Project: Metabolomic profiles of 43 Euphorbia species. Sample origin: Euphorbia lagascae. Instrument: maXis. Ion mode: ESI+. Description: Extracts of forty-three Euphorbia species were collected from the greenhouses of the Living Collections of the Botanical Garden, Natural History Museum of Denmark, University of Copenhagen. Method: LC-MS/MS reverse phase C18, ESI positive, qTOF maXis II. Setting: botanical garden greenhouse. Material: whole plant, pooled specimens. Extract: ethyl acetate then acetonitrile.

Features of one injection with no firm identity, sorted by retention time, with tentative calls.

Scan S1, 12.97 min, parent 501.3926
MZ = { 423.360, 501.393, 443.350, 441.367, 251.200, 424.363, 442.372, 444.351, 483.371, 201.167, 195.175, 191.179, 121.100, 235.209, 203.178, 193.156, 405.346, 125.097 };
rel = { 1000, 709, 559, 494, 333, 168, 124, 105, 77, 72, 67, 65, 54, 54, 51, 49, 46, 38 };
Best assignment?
Tentative composition C32H53O4+. Estimated probability 0.81.
Fragment ions: 191.179 = C14H23+ | 193.156 = C13H21O+ | 203.178 = C15H23+ | 251.200 = C16H27O2+ | 423.360 = C30H47O+ (C2H6O3 lost) | 441.367 = C30H49O2+ (C2H4O2 lost) | 443.350 = C29H47O3+ (C3H6O lost) | 501.393 = precursor

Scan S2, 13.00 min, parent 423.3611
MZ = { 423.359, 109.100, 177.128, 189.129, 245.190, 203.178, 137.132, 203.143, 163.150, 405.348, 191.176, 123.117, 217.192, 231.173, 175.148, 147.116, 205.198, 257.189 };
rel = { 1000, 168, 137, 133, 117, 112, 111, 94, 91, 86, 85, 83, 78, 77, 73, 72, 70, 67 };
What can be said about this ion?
Ion formula C30H47O+; adduct and structure open.

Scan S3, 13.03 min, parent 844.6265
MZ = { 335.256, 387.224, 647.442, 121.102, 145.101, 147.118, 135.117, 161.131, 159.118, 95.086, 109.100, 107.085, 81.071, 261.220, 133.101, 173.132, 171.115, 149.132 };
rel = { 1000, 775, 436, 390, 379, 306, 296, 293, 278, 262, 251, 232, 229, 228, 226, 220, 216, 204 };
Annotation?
Low-mass fragments fit 173.132 C13H17+, 171.115 C13H15+, 109.100 C8H13+, 107.085 C8H11+.

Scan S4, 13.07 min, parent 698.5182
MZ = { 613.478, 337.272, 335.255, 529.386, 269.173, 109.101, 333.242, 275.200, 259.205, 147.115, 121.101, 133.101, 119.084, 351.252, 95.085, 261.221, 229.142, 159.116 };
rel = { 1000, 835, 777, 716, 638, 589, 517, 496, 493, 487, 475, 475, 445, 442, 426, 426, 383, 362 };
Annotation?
Low-mass fragments fit 159.116 C12H15+, 119.084 C9H11+, 109.101 C8H13+, 95.085 C7H11+.

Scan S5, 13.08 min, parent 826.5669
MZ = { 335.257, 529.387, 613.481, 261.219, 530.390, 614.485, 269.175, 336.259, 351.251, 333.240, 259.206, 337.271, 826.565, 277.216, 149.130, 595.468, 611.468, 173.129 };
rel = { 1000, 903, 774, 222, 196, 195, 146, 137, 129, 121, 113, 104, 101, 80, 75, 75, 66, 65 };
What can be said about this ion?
Unassigned.

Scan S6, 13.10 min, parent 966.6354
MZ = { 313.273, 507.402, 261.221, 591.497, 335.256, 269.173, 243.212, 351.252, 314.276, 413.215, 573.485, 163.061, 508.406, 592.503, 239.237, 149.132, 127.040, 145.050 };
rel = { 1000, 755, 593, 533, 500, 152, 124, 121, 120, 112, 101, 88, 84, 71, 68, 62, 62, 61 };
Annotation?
Unknown.

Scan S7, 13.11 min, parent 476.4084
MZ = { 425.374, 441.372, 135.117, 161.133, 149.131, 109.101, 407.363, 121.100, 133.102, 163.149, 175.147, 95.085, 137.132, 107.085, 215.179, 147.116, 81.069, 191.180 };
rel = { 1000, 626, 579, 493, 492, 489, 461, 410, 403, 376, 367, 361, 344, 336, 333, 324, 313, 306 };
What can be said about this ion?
C30H54NO3+; most likely C30H50O3 as [M+NH4]+. No structure assigned. Estimated probability 0.95.
Fragment ions: 81.069 = C6H9+ | 95.085 = C7H11+ | 107.085 = C8H11+ | 109.101 = C8H13+ | 137.132 = C10H17+ | 175.147 = C13H19+ | 441.372 = C30H49O2+ (H2O + NH3 lost)

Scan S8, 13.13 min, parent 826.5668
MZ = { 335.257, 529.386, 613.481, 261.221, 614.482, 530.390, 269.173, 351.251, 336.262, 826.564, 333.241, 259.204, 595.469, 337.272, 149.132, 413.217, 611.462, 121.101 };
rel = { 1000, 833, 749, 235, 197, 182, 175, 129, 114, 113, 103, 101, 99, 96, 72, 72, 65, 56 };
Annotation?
Not annotated.

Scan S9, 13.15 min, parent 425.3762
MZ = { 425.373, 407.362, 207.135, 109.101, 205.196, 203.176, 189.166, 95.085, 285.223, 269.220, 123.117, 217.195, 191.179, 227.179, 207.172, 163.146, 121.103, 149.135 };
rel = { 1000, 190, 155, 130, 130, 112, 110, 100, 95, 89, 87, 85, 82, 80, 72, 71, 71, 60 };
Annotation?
Ion formula C30H49O+; adduct and structure open.

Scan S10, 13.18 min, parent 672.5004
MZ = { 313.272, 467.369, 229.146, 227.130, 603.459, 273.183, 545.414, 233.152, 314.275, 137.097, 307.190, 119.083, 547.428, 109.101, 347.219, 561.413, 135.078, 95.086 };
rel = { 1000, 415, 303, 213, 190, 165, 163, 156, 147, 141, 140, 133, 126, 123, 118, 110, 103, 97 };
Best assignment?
Low-mass fragments fit 109.101 C8H13+.

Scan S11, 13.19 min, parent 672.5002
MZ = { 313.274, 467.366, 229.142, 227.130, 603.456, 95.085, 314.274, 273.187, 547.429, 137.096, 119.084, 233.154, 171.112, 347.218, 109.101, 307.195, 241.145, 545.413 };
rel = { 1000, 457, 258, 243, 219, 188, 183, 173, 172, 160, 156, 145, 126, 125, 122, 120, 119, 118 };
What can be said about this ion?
Low-mass fragments fit 119.084 C9H11+, 109.101 C8H13+, 95.085 C7H11+.

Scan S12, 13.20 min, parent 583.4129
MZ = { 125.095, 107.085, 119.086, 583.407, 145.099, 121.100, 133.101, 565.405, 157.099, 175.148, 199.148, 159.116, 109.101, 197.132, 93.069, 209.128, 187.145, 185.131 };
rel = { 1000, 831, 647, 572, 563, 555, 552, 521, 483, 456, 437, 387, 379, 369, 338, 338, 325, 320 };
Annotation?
Tentative composition C40H55O3+. A better scan would help confirm this. Estimated probability 0.86.
Fragment ions: 93.069 = C7H9+ | 107.085 = C8H11+ | 109.101 = C8H13+ | 125.095 = C8H13O+ | 145.099 = C11H13+ | 159.116 = C12H15+ | 185.131 = C14H17+ | 197.132 = C15H17+ | 583.407 = precursor

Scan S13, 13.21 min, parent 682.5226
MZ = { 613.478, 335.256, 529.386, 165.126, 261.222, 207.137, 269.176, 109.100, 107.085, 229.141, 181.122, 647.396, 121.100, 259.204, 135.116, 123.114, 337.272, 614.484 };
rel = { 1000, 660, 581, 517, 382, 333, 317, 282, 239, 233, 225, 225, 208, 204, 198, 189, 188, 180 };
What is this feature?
Tentative composition C39H72NO8+. Estimated probability 0.89.
Fragment ions: 107.085 = C8H11+ | 109.100 = C8H13+ | 165.126 = C11H17O+ | 181.122 = C11H17O2+ | 207.137 = C13H19O2+ | 229.141 = C12H21O4+ | 259.204 = C18H27O+ | 269.176 = C18H23NO+• | 335.256 = C21H35O3+ | 337.272 = C21H37O3+

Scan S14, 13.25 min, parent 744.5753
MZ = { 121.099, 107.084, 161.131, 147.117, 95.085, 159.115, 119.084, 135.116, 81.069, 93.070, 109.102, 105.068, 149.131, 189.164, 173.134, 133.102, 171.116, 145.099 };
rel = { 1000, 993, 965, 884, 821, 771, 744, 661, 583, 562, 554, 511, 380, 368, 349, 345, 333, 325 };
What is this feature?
Tentative composition C45H78NO7+. Estimated probability 0.67.
Fragment ions: 81.069 = C6H9+ | 93.070 = C7H9+ | 95.085 = C7H11+ | 105.068 = C8H9+ | 107.084 = C8H11+ | 119.084 = C9H11+ | 159.115 = C12H15+ | 171.116 = C13H15+

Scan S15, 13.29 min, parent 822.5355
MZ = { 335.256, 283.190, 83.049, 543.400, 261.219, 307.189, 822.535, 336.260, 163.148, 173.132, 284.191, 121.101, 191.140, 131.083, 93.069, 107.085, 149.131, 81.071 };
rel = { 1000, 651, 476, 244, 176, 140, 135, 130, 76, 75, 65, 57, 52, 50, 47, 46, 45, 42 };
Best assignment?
Low-mass fragments fit 173.132 C13H17+, 163.148 C12H19+, 83.049 C5H7O+.
